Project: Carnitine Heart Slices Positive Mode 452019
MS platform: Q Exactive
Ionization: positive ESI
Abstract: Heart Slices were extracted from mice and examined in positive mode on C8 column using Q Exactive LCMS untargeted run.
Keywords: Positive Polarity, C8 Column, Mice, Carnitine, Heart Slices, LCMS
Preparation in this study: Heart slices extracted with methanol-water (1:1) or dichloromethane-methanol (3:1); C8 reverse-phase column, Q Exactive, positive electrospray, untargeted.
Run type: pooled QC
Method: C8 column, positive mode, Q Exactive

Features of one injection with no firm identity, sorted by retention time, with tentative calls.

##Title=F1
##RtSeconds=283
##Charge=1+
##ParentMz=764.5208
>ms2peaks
57.071;21 "C4H9+"
67.055;29 "C5H7+"
71.086;13 "C5H11+"
79.055;18 "C6H7+"
81.070;22 "C6H9+"
86.097;35 "C5H12N+"
91.055;30 "C7H7+"
93.070;15 "C7H9+"
95.086;20 "C7H11+"
105.070;13 "C8H9+"
109.101;10 "C8H13+"
117.070;10 "C9H9+"
125.000;23 "C2H6O4P+"
131.086;11 "C10H11+"
184.073;100 "C5H15NO4P+"
185.077;21
623.502;63
624.505;24
$$$$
Ion formula probably C43H75NO8P+. Class: Glycerophospholipids.

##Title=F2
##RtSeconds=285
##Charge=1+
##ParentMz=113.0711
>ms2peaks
54.035;19 "C3H4N+ (C2H5NO lost)"
56.050;9 "C3H6N+ (C2H3NO lost)"
58.066;6 "C3H8N+ (C2HNO lost)"
60.045;5 "C2H6NO+ (C3H3N lost)"
68.050;9 "C4H6N+ (CH3NO lost)"
70.066;58 "C4H8N+ (HNCO lost)"
71.061;21 "C3H7N2+ (C2H2O lost)"
71.069;5
72.082;7
79.055;5
83.061;100 "C4H7N2+ (CH2O lost)"
84.064;6
85.076;13 "C4H9N2+ (CO lost)"
95.061;16 "C5H7N2+ (H2O lost)"
96.081;14
97.076;9
111.092;80
113.071;10 "C5H9N2O+ (precursor)"
$$$$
C5H9N2O+; most likely C5H8N2O as [M+H]+. No structure assigned.
Structure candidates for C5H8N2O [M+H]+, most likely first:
0.05 2H-pyrimidin-1-ylmethanol, OCN1C=CC=NC1
0.05 3-(2-oxoethylamino)propanenitrile, N#CCCNCC=O
0.90 none of these

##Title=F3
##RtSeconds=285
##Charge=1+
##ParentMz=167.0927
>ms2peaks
56.050;11 "C3H6N+"
59.061;12 "C2H7N2+"
70.066;9 "C4H8N+ (C3H3N3O lost)"
83.061;20 "C4H7N2+ (C3H4N2O lost)"
85.076;9 "C4H9N2+ (C3H2N2O lost)"
97.076;11 "C5H9N2+ (C2H2N2O lost)"
107.061;8 "C6H7N2+ (CH4N2O lost)"
109.076;19 "C6H9N2+ (CH2N2O lost)"
111.092;15 "C6H11N2+ (CN2O lost)"
122.071;11 "C6H8N3+ (CH3NO lost)"
123.092;9
124.087;62 "C6H10N3+ (HNCO lost)"
125.082;100 "C5H9N4+ (C2H2O lost)"
126.103;9
148.087;9
150.102;14
165.113;20
167.092;11 "C7H11N4O+ (precursor)"
$$$$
C7H11N4O+; most likely C7H10N4O as [M+H]+. No structure assigned. Class: Organonitrogen compounds.
Structure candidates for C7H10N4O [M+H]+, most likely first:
0.06 CC(=O)Nc1nc(C)nc(C)n1 (in silico)
0.05 CC(=O)Nc1nnc(C)c(C)n1 (in silico)
0.04 N-[6-(methylamino)pyrimidin-4-yl]acetamide, CNc1cc(NC(C)=O)ncn1
0.85 none of these

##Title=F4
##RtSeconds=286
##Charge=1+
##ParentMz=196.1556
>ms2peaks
56.050;45 "C3H6N+"
70.066;64 "C4H8N+"
89.060;47
91.055;94
95.061;40 "C5H7N2+"
97.076;40 "C5H9N2+ (C4H9N3 lost)"
110.072;85 "C5H8N3+ (C4H10N2 lost)"
111.092;67 "C6H11N2+ (C3H7N3 lost)"
112.087;100 "C5H10N3+ (C4H8N2 lost)"
113.083;52 "C4H9N4+ (C5H9N lost)"
136.087;59 "C7H10N3+ (C2H8N2 lost)"
137.082;39 "C6H9N4+ (C3H9N lost)"
138.102;46 "C7H12N3+ (C2H6N2 lost)"
151.098;60 "C7H11N4+ (C2H7N lost)"
153.113;45 "C7H13N4+ (C2H5N lost)"
155.093;39
179.093;36
194.140;50
$$$$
Ion formula probably C9H18N5+. A better scan would help confirm this.

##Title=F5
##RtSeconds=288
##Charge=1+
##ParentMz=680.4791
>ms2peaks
57.071;49 "C4H9+"
184.073;4
251.047;18 "C12H12O4P+"
327.078;100 "C18H16O4P+"
328.080;19
383.140;49 "C22H24O4P+"
384.141;8
439.203;92 "C26H32O4P+"
440.205;22
495.265;74 "C30H40O4P+"
496.267;18
551.327;28
552.330;8
607.390;56
608.391;17
663.451;42
664.458;18
$$$$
Likely Tris(2,4-di-tert-butylphenyl)phosphate, CC(C)(C)c1ccc(OP(=O)(Oc2ccc(C(C)(C)C)cc2C(C)(C)C)Oc2ccc(C(C)(C)C)cc2C(C)(C)C)c(C(C)(C)C)c1 (C42H63O4P, [M+NH4]+). Class: Organic phosphoric acids and derivatives.
Structure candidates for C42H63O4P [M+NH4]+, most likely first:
0.72 Tris(2,4-di-tert-butylphenyl)phosphate, CC(C)(C)c1ccc(OP(=O)(Oc2ccc(C(C)(C)C)cc2C(C)(C)C)Oc2ccc(C(C)(C)C)cc2C(C)(C)C)c(C(C)(C)C)c1
0.28 none of these

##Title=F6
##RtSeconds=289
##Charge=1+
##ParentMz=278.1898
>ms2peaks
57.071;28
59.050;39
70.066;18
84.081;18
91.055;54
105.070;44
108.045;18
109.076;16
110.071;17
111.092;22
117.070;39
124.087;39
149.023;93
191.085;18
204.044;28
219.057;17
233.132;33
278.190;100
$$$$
The ion is C20H24N+.

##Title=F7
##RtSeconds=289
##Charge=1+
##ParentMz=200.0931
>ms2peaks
66.034;21 "C4H4N+"
74.097;37
85.076;10
91.055;34 "C7H7+"
93.045;15 "C5H5N2+"
100.076;10
118.040;24 "C6H4N3+ (C4H6N2 lost)"
120.056;28 "C6H6N3+ (C4H4N2 lost)"
132.056;11 "C7H6N3+ (C3H4N2 lost)"
133.063;11 "C7H7N3+•"
134.071;14 "C7H8N3+ (C3H2N2 lost)"
159.066;24 "C8H7N4+ (C2H3N lost)"
160.074;28 "C8H8N4+•"
161.082;100 "C8H9N4+ (C2HN lost)"
162.090;10
173.082;9 "C9H9N4+ (HCN lost)"
179.093;11
200.093;35 "C10H10N5+ (precursor)"
$$$$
Ion formula probably C10H10N5+. The call may need more than this one scan.

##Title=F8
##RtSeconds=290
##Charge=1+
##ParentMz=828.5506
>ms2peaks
67.055;14 "C5H7+"
71.074;18
71.086;9 "C5H11+"
79.055;11 "C6H7+"
81.070;12 "C6H9+"
86.097;100 "C5H12N+"
91.055;17 "C7H7+"
93.070;9 "C7H9+"
95.086;11 "C7H11+"
105.070;9 "C8H9+"
125.000;19
146.982;61 "C2H5NaO4P+"
184.073;76
645.484;44
646.487;15
769.477;25 "C43H71NaO8P+ (C3H9N lost)"
770.481;12
828.550;13 "C46H80NNaO8P+ (precursor)"
$$$$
C46H80NNaO8P+; most likely C46H80NO8P as [M+Na]+. No structure assigned. Class: Glycerophospholipids.

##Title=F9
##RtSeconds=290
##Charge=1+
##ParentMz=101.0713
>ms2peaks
56.050;18 "C3H6N+ (CH3NO lost)"
57.045;5 "C2H5N2+ (C2H4O lost)"
58.029;5 "C2H4NO+ (C2H5N lost)"
58.066;11 "C3H8N+ (HNCO lost)"
59.061;100 "C2H7N2+ (C2H2O lost)"
60.045;8 "C2H6NO+ (C2H3N lost)"
72.045;4 "C3H6NO+ (CH3N lost)"
72.069;3
82.066;13
87.068;5
99.056;16
99.092;6
101.071;9 "C4H9N2O+ (precursor)"
$$$$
C4H9N2O+; most likely C4H8N2O as [M+H]+. No structure assigned.

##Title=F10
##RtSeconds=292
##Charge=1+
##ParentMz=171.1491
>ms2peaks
55.055;20 "C4H7+"
56.050;13 "C3H6N+"
59.061;23 "C2H7N2+"
72.045;88 "C3H6NO+ (C6H13N lost)"
72.081;10 "C4H10N+ (C5H9NO lost)"
83.061;15 "C4H7N2+ (C5H12O lost)"
83.086;18 "C6H11+ (C3H8N2O lost)"
85.077;9 "C4H9N2+ (C5H10O lost)"
89.071;84 "C3H9N2O+ (C6H10 lost)"
92.050;39 "C6H6N+ (C3H13NO lost)"
93.058;51 "C6H7N+•"
97.076;9 "C5H9N2+ (C4H10O lost)"
98.072;23
111.092;15 "C6H11N2+ (C3H8O lost)"
113.108;10 "C6H13N2+ (C3H6O lost)"
124.087;45
126.103;10
171.149;100
$$$$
C9H19N2O+; most likely C9H18N2O as [M+H]+. No structure assigned.
Structure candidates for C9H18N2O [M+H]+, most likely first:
0.34 3-Cyclohexyl-1,1-dimethylurea, CN(C)C(=O)NC1CCCCC1
0.66 none of these

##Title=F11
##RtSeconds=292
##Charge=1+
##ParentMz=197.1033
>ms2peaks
70.066;29 "C4H8N+"
74.097;18
85.076;28 "C4H9N2+"
91.055;100
95.061;18 "C5H7N2+"
97.076;21 "C5H9N2+"
110.072;43 "C5H8N3+ (C3H5NO2 lost)"
111.092;30 "C6H11N2+ (C2H2N2O2 lost)"
112.087;43 "C5H10N3+ (C3H3NO2 lost)"
113.083;41 "C4H9N4+ (C4H4O2 lost)"
124.087;17 "C6H10N3+ (C2H3NO2 lost)"
137.082;27 "C6H9N4+ (C2H4O2 lost)"
138.103;27 "C7H12N3+ (CHNO2 lost)"
151.098;28 "C7H11N4+ (CH2O2 lost)"
153.113;20 "C7H13N4+ (CO2 lost)"
155.093;32 "C6H11N4O+ (C2H2O lost)"
179.093;29 "C8H11N4O+ (H2O lost)"
197.103;20 "C8H13N4O2+ (precursor)"
$$$$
C8H13N4O2+; most likely C8H12N4O2 as [M+H]+. No structure assigned. A better scan would help confirm this.

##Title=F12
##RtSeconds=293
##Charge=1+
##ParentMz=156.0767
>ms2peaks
56.050;21 "C3H6N+"
69.045;49 "C3H5N2+ (C3H5NO2 lost)"
70.066;43 "C4H8N+ (C2H2N2O2 lost)"
71.061;20 "C3H7N2+ (C3H3NO2 lost)"
72.081;45 "C4H10N+ (C2N2O2 lost)"
85.077;21 "C4H9N2+ (C2HNO2 lost)"
87.056;21 "C3H7N2O+ (C3H3NO lost)"
95.061;22 "C5H7N2+ (CH3NO2 lost)"
97.076;42 "C5H9N2+ (CHNO2 lost)"
98.048;31
98.072;19 "C4H8N3+ (C2H2O2 lost)"
109.076;19
110.072;100 "C5H8N3+ (CH2O2 lost)"
111.092;44
112.087;60 "C5H10N3+ (CO2 lost)"
114.103;75
138.102;23
139.074;26 "C6H9N3O+•"
$$$$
Tentatively histidine, NC(Cc1c[nH]cn1)C(=O)O (C6H9N3O2, [M+H]+).
Structure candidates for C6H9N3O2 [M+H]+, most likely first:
0.61 histidine, NC(Cc1c[nH]cn1)C(=O)O
0.39 none of these

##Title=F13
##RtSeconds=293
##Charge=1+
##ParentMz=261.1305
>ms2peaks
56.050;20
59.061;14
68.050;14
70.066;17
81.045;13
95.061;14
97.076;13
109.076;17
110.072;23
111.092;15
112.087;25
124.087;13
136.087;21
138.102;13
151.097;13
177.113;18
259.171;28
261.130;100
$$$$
By mass alone: 138.102 C7H12N3+, 136.087 C7H10N3+, 124.087 C6H10N3+, 111.092 C6H11N2+, 110.072 C5H8N3+, 109.076 C6H9N2+, 97.076 C5H9N2+, 59.061 C2H7N2+, 56.050 C3H6N+. Often a marker: 110.072 (histidine immonium); isomers are possible.

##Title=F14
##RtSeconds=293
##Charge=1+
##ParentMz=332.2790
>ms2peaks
55.055;12 "C4H7+"
56.050;12
57.071;11 "C4H9+"
58.066;39
67.055;15 "C5H7+"
70.066;13
91.055;97 "C7H7+"
93.070;23 "C7H9+"
95.086;75 "C7H11+"
107.086;22 "C8H11+"
109.076;23
109.102;16 "C8H13+"
111.092;16
121.101;18 "C9H13+"
135.117;100 "C10H15+"
153.128;15 "C10H17O+"
191.179;51
240.270;18 "C16H34N+ (C2H4O4 lost)"
$$$$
The ion is C18H38NO4+. A better scan would help confirm this.

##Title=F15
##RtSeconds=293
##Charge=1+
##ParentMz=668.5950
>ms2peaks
57.071;6 "C4H9+"
67.055;4 "C5H7+"
71.086;6 "C5H11+"
81.070;4 "C6H9+"
88.906;2
95.086;4 "C7H11+"
283.263;5 "C18H35O2+"
311.294;32 "C20H39O2+"
312.296;11
337.802;3
374.253;3
419.313;3
668.595;100 "C42H79NNaO3+ (precursor)"
$$$$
Probably Cer 42:3;O2, C42H79NO3, as [M+Na]+. Another ion of the same compound would help confirm this.

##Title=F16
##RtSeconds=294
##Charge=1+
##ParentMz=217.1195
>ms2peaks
81.045;35 "C4H5N2+"
95.061;36 "C5H7N2+"
97.077;26 "C5H9N2+"
107.061;33 "C6H7N2+"
109.076;36 "C6H9N2+"
110.072;51 "C5H8N3+"
122.071;38 "C6H8N3+ (C4H5N3 lost)"
133.076;26 "C8H9N2+ (C2H4N4 lost)"
134.071;75 "C7H8N3+ (C3H5N3 lost)"
135.067;36 "C6H7N4+ (C4H6N2 lost)"
136.087;45 "C7H10N3+ (C3H3N3 lost)"
148.087;32 "C8H10N3+ (C2H3N3 lost)"
149.082;34 "C7H9N4+ (C3H4N2 lost)"
175.098;87 "C9H11N4+ (CH2N2 lost)"
176.093;47 "C8H10N5+ (C2H3N lost)"
177.114;30
215.126;41
217.121;100 "C10H13N6+ (precursor)"
$$$$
Ion formula probably C10H13N6+. A better scan would help confirm this.

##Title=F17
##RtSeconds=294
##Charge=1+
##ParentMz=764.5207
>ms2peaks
57.071;17 "C4H9+"
59.061;70
60.045;12 "C2H6NO+"
67.055;25 "C5H7+"
79.055;14 "C6H7+"
81.070;17 "C6H9+"
86.097;22 "C5H12N+"
91.055;23 "C7H7+"
93.070;13 "C7H9+"
95.086;16 "C7H11+"
101.071;100
101.108;12
105.070;11 "C8H9+"
125.000;15 "C2H6O4P+"
184.073;58 "C5H15NO4P+"
185.077;12
623.503;37
624.506;18
$$$$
Ion formula probably C43H75NO8P+. Class: Glycerophospholipids. A better scan would help confirm this.

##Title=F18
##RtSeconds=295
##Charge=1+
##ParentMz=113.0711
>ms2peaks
54.035;14 "C3H4N+ (C2H5NO lost)"
56.050;5 "C3H6N+ (C2H3NO lost)"
58.066;4 "C3H8N+ (C2HNO lost)"
60.045;4
68.050;9 "C4H6N+ (CH3NO lost)"
69.034;4 "C4H5O+ (CH4N2 lost)"
70.066;51 "C4H8N+ (HNCO lost)"
71.061;19 "C3H7N2+ (C2H2O lost)"
72.081;6
83.061;100 "C4H7N2+ (CH2O lost)"
84.064;5
85.076;8 "C4H9N2+ (CO lost)"
89.002;3
95.061;13 "C5H7N2+ (H2O lost)"
96.081;9
97.076;5
111.092;66
113.071;9 "C5H9N2O+ (precursor)"
$$$$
C5H9N2O+; most likely C5H8N2O as [M+H]+. No structure assigned.
Structure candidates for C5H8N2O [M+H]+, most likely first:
0.05 2H-pyrimidin-1-ylmethanol, OCN1C=CC=NC1
0.05 3-(2-oxoethylamino)propanenitrile, N#CCCNCC=O
0.90 none of these

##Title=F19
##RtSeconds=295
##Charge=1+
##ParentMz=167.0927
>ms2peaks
56.050;14 "C3H6N+"
59.061;13 "C2H7N2+"
68.050;8 "C4H6N+ (C3H5N3O lost)"
70.066;9 "C4H8N+ (C3H3N3O lost)"
81.045;9 "C4H5N2+ (C3H6N2O lost)"
83.061;25 "C4H7N2+ (C3H4N2O lost)"
85.076;10 "C4H9N2+ (C3H2N2O lost)"
97.076;10 "C5H9N2+ (C2H2N2O lost)"
107.061;9 "C6H7N2+ (CH4N2O lost)"
109.076;18 "C6H9N2+ (CH2N2O lost)"
111.092;14 "C6H11N2+ (CN2O lost)"
122.071;13 "C6H8N3+ (CH3NO lost)"
124.087;70 "C6H10N3+ (HNCO lost)"
125.082;100 "C5H9N4+ (C2H2O lost)"
148.087;10
150.102;15
165.114;18
167.092;11 "C7H11N4O+ (precursor)"
$$$$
C7H11N4O+; most likely C7H10N4O as [M+H]+. No structure assigned. Class: Organonitrogen compounds.
Structure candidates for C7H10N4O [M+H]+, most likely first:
0.09 CC(=O)Nc1nc(C)nc(C)n1 (in silico)
0.05 CC(=O)Nc1nnc(C)c(C)n1 (in silico)
0.04 N-(4-amino-2-methylpyrimidin-5-yl)acetamide, CC(=O)Nc1cnc(C)nc1N
0.82 none of these

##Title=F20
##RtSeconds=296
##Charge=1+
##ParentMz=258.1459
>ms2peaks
56.050;42 "C3H6N+"
81.045;36 "C4H5N2+"
95.061;32 "C5H7N2+"
97.076;33 "C5H9N2+"
109.076;35 "C6H9N2+"
110.072;59 "C5H8N3+"
112.087;33 "C5H10N3+"
134.071;31 "C7H8N3+"
136.087;53 "C7H10N3+"
149.082;41 "C7H9N4+"
151.098;31 "C7H11N4+"
163.098;36 "C8H11N4+ (C4H5N3 lost)"
175.098;44 "C9H11N4+ (C3H5N3 lost)"
216.125;55 "C11H14N5+ (CH2N2 lost)"
217.119;43
239.158;70
256.263;75
258.145;100 "C12H16N7+ (precursor)"
$$$$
Ion formula probably C12H16N7+. Another ion of the same compound would help confirm this.

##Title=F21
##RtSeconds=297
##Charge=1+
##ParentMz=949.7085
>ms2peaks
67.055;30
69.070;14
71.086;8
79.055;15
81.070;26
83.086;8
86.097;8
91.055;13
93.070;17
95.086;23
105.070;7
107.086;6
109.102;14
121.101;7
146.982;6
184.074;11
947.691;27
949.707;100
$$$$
By mass alone: 121.101 C9H13+, 109.102 C8H13+, 107.086 C8H11+, 105.070 C8H9+, 95.086 C7H11+, 93.070 C7H9+, 91.055 C7H7+, 86.097 C5H12N+, 83.086 C6H11+, 81.070 C6H9+, 79.055 C6H7+, 71.086 C5H11+, 69.070 C5H9+, 67.055 C5H7+. Often a marker: 91.055 (benzyl or tropylium); isomers are possible.

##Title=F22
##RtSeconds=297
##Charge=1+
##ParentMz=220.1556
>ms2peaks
56.050;32 "C3H6N+"
95.061;53 "C5H7N2+"
97.076;35 "C5H9N2+"
109.076;45 "C6H9N2+"
110.072;71 "C5H8N3+"
111.092;37 "C6H11N2+"
112.087;66 "C5H10N3+"
122.071;41 "C6H8N3+ (C5H10N2 lost)"
124.087;33 "C6H10N3+ (C5H8N2 lost)"
136.087;73 "C7H10N3+ (C4H8N2 lost)"
137.082;100 "C6H9N4+ (C5H9N lost)"
138.102;40 "C7H12N3+ (C4H6N2 lost)"
151.097;29 "C7H11N4+ (C4H7N lost)"
161.082;39 "C8H9N4+ (C3H9N lost)"
177.113;37
178.109;52 "C8H12N5+ (C3H6 lost)"
179.093;69
220.155;56 "C11H18N5+ (precursor)"
$$$$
Ion formula probably C11H18N5+.

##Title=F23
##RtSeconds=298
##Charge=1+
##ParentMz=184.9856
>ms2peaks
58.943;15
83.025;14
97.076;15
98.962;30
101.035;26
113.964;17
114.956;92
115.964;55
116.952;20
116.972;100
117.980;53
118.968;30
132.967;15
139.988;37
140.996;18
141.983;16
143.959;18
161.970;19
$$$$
Likely inorganic or metal-containing ion.

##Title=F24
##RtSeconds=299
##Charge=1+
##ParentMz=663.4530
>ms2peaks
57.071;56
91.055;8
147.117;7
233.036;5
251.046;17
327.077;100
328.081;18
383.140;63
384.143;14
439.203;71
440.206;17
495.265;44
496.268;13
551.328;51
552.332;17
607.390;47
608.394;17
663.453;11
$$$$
By mass alone: 147.117 C11H15+, 91.055 C7H7+, 57.071 C4H9+.

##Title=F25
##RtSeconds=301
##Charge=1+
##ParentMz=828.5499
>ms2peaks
67.055;16 "C5H7+"
71.074;20
79.055;11 "C6H7+"
81.070;14 "C6H9+"
86.097;100 "C5H12N+"
91.055;18 "C7H7+"
93.070;10 "C7H9+"
95.086;11 "C7H11+"
105.070;9 "C8H9+"
125.000;15
146.982;62 "C2H5NaO4P+"
165.113;14 "C7H17O4+"
184.073;57
645.484;45
646.487;19
769.475;28
770.478;12
828.547;15 "C46H80NNaO8P+ (precursor)"
$$$$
C46H80NNaO8P+; most likely C46H80NO8P as [M+Na]+. No structure assigned. Class: Glycerophospholipids.
